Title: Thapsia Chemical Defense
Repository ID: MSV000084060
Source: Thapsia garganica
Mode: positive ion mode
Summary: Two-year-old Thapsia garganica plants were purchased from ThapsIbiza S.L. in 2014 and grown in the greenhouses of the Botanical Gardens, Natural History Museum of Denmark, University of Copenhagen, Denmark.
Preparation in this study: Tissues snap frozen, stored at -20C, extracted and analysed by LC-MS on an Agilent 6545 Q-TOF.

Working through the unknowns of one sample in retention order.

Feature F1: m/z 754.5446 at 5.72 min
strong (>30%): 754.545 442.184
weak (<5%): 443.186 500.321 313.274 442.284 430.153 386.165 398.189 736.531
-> Ion formula C40H77NNaO10+; adduct and structure open. This ion alone may not settle the call.

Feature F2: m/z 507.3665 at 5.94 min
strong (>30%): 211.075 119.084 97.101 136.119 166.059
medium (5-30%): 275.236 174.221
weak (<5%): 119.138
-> Ion formula probably C28H52NaO6+. This scan alone may not settle the call.

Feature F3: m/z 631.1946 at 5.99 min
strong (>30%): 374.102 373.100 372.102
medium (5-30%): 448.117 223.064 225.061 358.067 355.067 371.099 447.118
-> Likely siloxane background ion. This scan alone may not settle the call.

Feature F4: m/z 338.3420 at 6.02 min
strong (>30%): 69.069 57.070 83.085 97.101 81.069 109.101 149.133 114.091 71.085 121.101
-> Likely formula C22H43NO ([M+H]+, ion C22H44NO+).
Assigned peaks: 149.133 C11H17+ | 121.101 C9H13+ | 114.091 C6H12NO+ | 109.101 C8H13+ | 97.101 C7H13+ | 83.085 C6H11+ | 81.069 C6H9+ | 71.085 C5H11+ | 69.069 C5H9+ | 57.070 C4H9+

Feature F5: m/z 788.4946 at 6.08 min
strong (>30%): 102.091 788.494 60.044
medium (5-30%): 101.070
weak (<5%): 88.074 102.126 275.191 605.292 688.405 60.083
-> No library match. No confident formula. Small ions: 102.091 C5H12NO+, 101.070 C4H9N2O+, 60.044 C2H6NO+.

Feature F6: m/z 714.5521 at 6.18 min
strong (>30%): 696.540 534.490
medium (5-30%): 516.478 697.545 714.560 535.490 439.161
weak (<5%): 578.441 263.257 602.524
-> A weak lead: HexCer 34:2;O3, C40H75NO9, [M+H]+. This scan alone may not settle the call.
Assigned peaks: 696.540 C40H74NO8+ (loss of H2O) | 516.478 C34H62NO2+

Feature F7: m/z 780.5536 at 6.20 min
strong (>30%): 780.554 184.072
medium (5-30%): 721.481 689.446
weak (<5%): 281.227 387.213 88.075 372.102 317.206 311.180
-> Ion formula probably C42H80NNaO8P+. This ion alone may not settle the call.
Assigned peaks: 780.554 precursor | 317.206 C18H30NaO3+ | 88.075 C4H10NO+

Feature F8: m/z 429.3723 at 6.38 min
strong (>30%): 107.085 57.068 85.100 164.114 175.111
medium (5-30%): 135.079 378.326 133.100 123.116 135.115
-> Likely formula C29H48O2 ([M+H]+, ion C29H49O2+). Likely class: Steroids and steroid derivatives.
Assigned peaks: 378.326 C28H42+• | 175.111 C12H15O+ | 133.100 C10H13+ | 123.116 C9H15+ | 107.085 C8H11+ | 85.100 C6H13+
Structure candidates for C29H48O2 [M+H]+, most likely first: 20% Stigmastane-3,6-dione, CCC(CCC(C)C1CCC2C3CC(=O)C4CC(=O)CCC4(C)C3CCC12C)C(C)C | 16% CCC(CCC(C)C1CCC2C3C(=O)C=C4CC(O)CCC4(C)C3CCC12C)C(C)C | 4% CCC(CCC(C)C1CCC2C3C(C=O)=C4CC(O)CCC4(C)C3CCC12C)C(C)C | 60% none of these

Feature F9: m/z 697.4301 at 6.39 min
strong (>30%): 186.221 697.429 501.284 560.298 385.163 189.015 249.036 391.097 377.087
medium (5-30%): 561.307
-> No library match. No confident formula.

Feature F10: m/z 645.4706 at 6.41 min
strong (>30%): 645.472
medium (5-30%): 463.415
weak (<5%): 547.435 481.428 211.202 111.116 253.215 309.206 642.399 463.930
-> Ion formula probably C39H65O7+. This scan alone may not settle the call.
Assigned peaks: 645.472 precursor | 547.435 C34H59O5+ (loss of C5H6O2) | 463.415 C30H55O3+ | 309.206 C18H29O4+ | 253.215 C16H29O2+ | 111.116 C8H15+

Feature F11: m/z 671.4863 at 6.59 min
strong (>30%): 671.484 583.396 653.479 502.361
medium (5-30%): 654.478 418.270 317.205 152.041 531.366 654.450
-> Ion formula probably C39H68NaO7+. This scan alone may not settle the call.
Assigned peaks: 671.484 precursor | 654.478 C39H67NaO6+• | 583.396 C34H56NaO6+ (loss of C5H12O) | 418.270 C25H38O5+•
Structure candidates for C39H68O7 [M+Na]+, most likely first: 11% Uvaricin, CCCCCCCCCCC(OC(C)=O)C1CCC(C2CCC(C(O)CCCCCCCCCCCCC3=CC(C)OC3=O)O2)O1 | 89% none of these

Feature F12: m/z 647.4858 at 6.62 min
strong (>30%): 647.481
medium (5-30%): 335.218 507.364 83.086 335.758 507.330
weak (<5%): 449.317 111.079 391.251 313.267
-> Ion formula probably C37H68NaO7+. This scan alone may not settle the call.
Assigned peaks: 647.481 precursor | 111.079 C5H12NaO+ | 83.086 C6H11+

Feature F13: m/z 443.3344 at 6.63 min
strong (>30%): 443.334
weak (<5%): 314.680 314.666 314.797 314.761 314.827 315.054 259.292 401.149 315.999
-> Ion formula probably C23H48NaO6+. This scan alone may not settle the call.

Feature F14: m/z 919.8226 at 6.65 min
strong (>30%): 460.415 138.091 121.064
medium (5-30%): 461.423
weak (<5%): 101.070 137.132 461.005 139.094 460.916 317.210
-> Ion formula probably C60H107N2O4+. Likely class: Phenols.
Assigned peaks: 460.415 C30H54NO2+ | 138.091 C8H12NO+ | 121.064 C8H9O+

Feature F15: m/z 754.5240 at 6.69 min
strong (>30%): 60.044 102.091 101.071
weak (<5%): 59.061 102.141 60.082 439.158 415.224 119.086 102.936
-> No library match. No confident formula. Small ions: 101.071 C4H9N2O+, 60.044 C2H6NO+.

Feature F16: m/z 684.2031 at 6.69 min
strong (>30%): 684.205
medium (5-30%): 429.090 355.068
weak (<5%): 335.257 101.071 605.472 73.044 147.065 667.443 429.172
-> Likely siloxane background ion. This scan alone may not settle the call.

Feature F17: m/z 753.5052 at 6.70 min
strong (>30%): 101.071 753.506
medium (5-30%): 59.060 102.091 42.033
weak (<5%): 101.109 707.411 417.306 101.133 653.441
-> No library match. No confident formula. Small ions: 102.091 C5H12NO+, 101.071 C4H9N2O+, 59.060 C2H7N2+, 42.033 C2H4N+.

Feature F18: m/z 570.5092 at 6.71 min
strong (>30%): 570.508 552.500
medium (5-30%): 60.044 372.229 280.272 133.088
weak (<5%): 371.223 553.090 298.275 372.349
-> Ion formula probably C34H68NO5+. This scan alone may not settle the call.

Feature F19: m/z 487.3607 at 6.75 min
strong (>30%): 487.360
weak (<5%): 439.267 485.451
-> Ion formula probably C25H52NaO7+. This scan alone may not settle the call.

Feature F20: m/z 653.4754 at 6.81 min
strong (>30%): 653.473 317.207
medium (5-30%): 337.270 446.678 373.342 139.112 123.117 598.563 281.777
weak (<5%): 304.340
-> Ion formula probably C39H66NaO6+.
Assigned peaks: 653.473 precursor | 373.342 C24H46NaO+ | 317.207 C18H30NaO3+ | 139.112 C9H15O+ | 123.117 C9H15+

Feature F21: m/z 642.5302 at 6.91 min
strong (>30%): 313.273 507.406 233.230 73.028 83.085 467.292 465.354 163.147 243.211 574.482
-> Ion formula probably C37H72NO7+.

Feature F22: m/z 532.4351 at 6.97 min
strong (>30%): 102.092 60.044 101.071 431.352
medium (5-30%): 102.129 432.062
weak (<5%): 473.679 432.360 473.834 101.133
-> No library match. No confident formula. Small ions: 102.092 C5H12NO+, 101.071 C4H9N2O+, 60.044 C2H6NO+.

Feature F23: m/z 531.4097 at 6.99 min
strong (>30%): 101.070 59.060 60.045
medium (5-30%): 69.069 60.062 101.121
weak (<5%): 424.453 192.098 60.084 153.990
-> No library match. No confident formula. Small ions: 101.070 C4H9N2O+, 69.069 C5H9+, 60.045 C2H6NO+, 59.060 C2H7N2+.

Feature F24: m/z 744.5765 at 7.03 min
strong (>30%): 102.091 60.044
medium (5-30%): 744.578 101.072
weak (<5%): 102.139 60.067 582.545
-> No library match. Formula candidates: C45H78NO7+, score 0.28. Small ions: 60.044 C2H6NO+.

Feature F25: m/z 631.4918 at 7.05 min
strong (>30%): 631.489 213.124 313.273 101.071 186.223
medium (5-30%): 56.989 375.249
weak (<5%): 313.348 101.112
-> Ion formula probably C37H68NaO6+.
Assigned peaks: 631.489 precursor | 375.249 C21H36NaO4+ | 313.273 C19H37O3+ | 213.124 C13H18NaO+

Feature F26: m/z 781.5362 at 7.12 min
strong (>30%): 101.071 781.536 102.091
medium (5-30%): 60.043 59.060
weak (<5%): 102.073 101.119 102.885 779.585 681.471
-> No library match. No confident formula. Small ions: 101.071 C4H9N2O+, 60.043 C2H6NO+, 59.060 C2H7N2+.

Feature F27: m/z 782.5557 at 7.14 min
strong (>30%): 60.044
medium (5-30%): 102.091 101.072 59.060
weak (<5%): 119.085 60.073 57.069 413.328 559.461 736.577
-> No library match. No confident formula. Small ions: 101.072 C4H9N2O+, 60.044 C2H6NO+, 59.060 C2H7N2+.

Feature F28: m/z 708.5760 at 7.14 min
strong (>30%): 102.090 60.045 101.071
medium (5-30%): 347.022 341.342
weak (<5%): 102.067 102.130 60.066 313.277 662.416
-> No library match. No confident formula. Small ions: 101.071 C4H9N2O+, 60.045 C2H6NO+.

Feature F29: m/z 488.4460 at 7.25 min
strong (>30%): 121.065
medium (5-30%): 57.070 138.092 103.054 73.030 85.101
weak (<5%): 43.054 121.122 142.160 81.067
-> Ion formula C32H58NO2+; adduct and structure open. This scan alone may not settle the call.

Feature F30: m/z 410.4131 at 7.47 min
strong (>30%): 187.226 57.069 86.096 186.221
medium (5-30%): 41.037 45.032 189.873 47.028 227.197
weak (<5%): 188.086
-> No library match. No confident formula. Small ions: 86.096 C5H12N+, 57.069 C4H9+. Commonly read as 86.096 (leucine or isoleucine immonium), though other structures fit.
